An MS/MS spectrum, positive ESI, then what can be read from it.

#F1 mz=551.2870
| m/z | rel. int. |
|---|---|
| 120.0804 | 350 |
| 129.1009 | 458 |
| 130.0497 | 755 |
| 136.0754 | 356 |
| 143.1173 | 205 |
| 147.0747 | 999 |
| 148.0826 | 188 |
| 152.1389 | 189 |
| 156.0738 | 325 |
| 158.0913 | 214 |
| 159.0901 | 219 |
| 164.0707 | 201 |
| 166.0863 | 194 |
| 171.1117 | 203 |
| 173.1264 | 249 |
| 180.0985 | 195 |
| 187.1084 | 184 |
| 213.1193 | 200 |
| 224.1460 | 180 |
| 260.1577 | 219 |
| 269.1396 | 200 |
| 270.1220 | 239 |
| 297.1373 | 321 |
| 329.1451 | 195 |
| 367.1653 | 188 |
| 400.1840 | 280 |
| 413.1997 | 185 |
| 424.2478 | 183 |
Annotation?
Fragments with one fitting formula: 166.0863 C9H12NO2+, 158.0913 C6H12N3O2+, 136.0754 C8H10NO+, 130.0497 C5H8NO3+, 120.0804 C8H10N+. No confident formula. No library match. RT 228 s.

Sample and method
Organisms in the study include: Homo sapiens, Rattus norvegicus
MS platform: maXis
Preparation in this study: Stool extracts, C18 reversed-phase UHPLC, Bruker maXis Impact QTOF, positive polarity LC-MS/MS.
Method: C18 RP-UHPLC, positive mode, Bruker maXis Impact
Material: stool
Project: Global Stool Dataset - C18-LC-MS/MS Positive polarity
